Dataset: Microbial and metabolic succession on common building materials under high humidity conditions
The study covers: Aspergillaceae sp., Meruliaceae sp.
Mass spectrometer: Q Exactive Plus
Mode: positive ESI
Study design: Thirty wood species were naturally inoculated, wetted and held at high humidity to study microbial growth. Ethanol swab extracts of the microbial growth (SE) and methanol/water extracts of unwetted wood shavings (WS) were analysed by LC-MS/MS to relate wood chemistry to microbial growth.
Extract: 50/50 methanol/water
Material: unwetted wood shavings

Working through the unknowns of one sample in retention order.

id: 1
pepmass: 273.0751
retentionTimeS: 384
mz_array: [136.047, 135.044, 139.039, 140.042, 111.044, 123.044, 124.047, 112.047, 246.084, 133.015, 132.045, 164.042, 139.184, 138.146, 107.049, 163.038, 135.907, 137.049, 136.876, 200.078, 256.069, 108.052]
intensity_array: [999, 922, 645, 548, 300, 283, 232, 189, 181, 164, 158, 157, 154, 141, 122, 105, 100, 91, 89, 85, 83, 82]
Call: Assigned ions: 139.039 C7H7O3+, 135.044 C8H7O2+, 111.044 C6H7O2+. Likely formula C15H12O5 ([M+H]+, ion C15H13O5+). Some main peaks are unassigned, so the spectrum may be mixed.

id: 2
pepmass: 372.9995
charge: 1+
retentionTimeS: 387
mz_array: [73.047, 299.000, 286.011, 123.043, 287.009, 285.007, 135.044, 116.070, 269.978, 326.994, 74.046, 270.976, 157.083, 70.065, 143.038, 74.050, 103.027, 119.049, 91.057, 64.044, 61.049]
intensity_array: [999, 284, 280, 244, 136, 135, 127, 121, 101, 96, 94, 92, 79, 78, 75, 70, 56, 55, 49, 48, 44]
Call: Likely siloxane background ion.

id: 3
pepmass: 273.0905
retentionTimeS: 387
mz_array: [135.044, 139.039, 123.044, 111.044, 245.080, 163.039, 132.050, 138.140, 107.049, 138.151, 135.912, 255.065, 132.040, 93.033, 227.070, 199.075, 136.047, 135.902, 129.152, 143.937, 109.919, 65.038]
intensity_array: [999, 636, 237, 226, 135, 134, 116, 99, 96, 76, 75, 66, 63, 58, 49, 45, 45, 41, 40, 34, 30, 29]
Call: Small ions: 139.039 C7H7O3+, 123.044 C7H7O2+, 111.044 C6H7O2+, 107.049 C7H7O+, 93.033 C6H5O+. Candidate ion formulas, none certain: C11H17N2O4S+ (53% of fragment height).

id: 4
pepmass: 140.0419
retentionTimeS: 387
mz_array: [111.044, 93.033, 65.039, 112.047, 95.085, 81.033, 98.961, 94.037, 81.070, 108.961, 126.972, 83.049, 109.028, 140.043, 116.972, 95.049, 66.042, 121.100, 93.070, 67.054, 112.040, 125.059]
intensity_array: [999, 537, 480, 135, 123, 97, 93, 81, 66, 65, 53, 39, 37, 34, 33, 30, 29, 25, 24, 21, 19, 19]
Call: Tentatively 3,4-Dihydroxybenzaldehyde, O=Cc1ccc(O)c(O)c1 (C7H6O3, [M+H]+). What was isolated is the M+1 isotope of that ion.

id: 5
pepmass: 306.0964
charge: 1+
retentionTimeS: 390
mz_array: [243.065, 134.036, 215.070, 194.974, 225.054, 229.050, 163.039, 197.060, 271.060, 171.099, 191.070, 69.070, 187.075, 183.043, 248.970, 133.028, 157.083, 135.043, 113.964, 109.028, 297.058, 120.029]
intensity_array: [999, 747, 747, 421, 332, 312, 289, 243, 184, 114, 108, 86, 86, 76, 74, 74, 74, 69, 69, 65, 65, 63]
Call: Losses from the precursor: H2O + NH3 to 271.060. Best ion formula, uncertain: C15H16NO6+.

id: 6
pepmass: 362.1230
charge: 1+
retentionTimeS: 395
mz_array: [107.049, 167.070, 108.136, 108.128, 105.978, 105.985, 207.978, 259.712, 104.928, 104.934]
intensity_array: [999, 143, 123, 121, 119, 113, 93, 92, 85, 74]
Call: Best ion formula, uncertain: C18H20NO7+.

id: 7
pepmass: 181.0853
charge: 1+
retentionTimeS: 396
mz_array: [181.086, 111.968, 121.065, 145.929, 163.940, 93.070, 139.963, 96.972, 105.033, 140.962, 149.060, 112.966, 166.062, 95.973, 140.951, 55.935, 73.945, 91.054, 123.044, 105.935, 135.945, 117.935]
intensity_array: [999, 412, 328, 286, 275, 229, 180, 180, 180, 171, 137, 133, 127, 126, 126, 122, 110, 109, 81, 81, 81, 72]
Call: Losses from the precursor: CH4O to 149.060, C2H4O2 to 121.065. Composition C10H13O3+; not identified further.

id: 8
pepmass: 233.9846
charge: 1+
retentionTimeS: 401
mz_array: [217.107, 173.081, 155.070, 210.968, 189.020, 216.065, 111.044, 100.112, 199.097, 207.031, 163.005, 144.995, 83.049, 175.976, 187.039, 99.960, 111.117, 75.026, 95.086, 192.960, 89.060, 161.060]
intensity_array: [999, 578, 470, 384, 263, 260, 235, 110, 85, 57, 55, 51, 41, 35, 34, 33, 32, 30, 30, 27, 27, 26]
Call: Not annotated.
